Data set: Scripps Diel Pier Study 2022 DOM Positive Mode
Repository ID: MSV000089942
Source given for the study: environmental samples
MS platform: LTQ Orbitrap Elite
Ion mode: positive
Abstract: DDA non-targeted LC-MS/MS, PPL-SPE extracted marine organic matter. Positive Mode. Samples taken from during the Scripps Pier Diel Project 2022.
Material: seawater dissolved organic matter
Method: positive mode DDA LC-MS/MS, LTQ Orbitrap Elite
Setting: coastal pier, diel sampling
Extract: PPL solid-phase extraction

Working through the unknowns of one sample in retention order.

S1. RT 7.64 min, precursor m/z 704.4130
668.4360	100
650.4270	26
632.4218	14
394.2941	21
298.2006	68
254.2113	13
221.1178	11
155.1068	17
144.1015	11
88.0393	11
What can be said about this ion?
Precursor loses HCl to 668.4360. Small ions: 144.1015 C7H14NO2+, 88.0393 C3H6NO2+.

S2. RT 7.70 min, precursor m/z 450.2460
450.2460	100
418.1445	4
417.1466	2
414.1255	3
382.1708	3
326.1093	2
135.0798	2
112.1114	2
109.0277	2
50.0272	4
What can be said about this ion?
Best ion formula, uncertain: C22H37NNaO7+. Another ion of the same compound would help confirm this.

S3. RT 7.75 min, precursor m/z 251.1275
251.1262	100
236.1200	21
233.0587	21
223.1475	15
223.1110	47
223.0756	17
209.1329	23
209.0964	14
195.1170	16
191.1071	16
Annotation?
Composition C14H19O4+; not identified further. Another ion of the same compound would help confirm this.

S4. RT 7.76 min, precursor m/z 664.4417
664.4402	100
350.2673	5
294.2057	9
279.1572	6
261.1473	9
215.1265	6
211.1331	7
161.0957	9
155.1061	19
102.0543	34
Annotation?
Small ions: 155.1061 C9H15O2+, 102.0543 C4H8NO2+.

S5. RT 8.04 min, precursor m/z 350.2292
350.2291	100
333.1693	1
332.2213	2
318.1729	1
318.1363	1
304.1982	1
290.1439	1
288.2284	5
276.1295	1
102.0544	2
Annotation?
Best ion formula, uncertain: C18H33NNaO4+.

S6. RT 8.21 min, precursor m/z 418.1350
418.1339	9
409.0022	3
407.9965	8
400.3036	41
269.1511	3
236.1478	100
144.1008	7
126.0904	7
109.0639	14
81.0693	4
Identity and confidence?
Small ions: 126.0904 C7H12NO+, 109.0639 C7H9O+.

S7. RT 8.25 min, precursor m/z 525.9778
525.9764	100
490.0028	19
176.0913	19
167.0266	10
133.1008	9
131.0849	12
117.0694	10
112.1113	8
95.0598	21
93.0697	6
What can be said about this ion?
Small ions: 133.1008 C10H13+, 131.0849 C10H11+, 117.0694 C9H9+, 112.1113 C7H14N+, 95.0598 C5H7N2+, 93.0697 C7H9+.

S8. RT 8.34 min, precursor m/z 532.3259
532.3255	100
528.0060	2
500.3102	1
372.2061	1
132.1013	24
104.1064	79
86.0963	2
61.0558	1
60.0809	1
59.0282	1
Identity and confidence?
Ranked ion formulas (unconfirmed): C30H46NO7+ 0.76. Under C30H46NO7+: assigned ions: 132.1013 C6H14NO2+, 104.1064 C5H14NO+.

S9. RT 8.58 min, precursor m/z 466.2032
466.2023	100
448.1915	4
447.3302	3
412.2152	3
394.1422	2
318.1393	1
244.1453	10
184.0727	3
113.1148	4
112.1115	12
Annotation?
Precursor loses H2O to 448.1915. Small ions: 112.1115 C7H14N+.

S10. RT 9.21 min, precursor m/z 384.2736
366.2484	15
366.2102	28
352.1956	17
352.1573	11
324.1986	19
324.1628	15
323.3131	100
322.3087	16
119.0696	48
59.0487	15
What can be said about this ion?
Best ion formula, uncertain: C21H38NO5+. A better scan would help confirm this.

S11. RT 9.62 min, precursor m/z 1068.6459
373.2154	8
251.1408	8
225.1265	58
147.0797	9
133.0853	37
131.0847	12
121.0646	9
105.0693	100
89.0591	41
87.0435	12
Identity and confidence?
Small ions: 133.0853 C6H13O3+, 131.0847 C10H11+, 121.0646 C8H9O+, 105.0693 C8H9+, 89.0591 C4H9O2+, 87.0435 C4H7O2+. Possible markers: 133.0853 (polyethylene glycol unit), 89.0591 (polyethylene glycol unit).

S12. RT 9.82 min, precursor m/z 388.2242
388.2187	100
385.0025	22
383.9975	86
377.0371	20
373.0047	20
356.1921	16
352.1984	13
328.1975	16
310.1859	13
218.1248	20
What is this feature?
Unknown.

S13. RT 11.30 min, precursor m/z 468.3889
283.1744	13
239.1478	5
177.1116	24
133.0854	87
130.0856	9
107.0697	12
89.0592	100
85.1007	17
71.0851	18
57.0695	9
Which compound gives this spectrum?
Tentatively Hexaethylene glycol monododecyl ether, CCCCCCCCCCCCOCCOCCOCCOCCOCCOCCO or a related isomer (C24H50O7, [M+NH4]+).
Structure candidates for C24H50O7 [M+NH4]+, most likely first: Hexaethylene glycol monododecyl ether, CCCCCCCCCCCCOCCOCCOCCOCCOCCOCCO, p=0.56; not listed, p=0.44
Fragment ions: 57.0695 C4H9+; 71.0851 C5H11+; 85.1007 C6H13+; 107.0697 C4H11O3+; 239.1478 C10H23O6+; 283.1744 C12H27O7+

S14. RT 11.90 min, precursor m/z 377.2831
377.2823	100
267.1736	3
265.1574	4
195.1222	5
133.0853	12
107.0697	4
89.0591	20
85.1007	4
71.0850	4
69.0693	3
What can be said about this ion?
Best ion formula, uncertain: C27H37O+. A better scan would help confirm this.

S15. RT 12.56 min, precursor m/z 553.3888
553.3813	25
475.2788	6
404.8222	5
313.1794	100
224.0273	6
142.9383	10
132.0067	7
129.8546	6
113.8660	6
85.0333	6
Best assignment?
[M+Na]+ of C30H58O5S; probably CCCCCCCCCCCCOC(=O)CCSCCC(=O)OCCCCCCC(O)CCCCC or a near isomer. Another ion of the same compound would help confirm this.
Fragment ions: 313.1794 C15H30NaO3S+; 553.3813 C30H58NaO5S+ precursor

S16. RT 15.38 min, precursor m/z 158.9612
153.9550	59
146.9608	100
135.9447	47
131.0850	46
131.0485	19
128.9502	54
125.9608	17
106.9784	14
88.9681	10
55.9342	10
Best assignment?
Reads as inorganic or metal-containing ion.
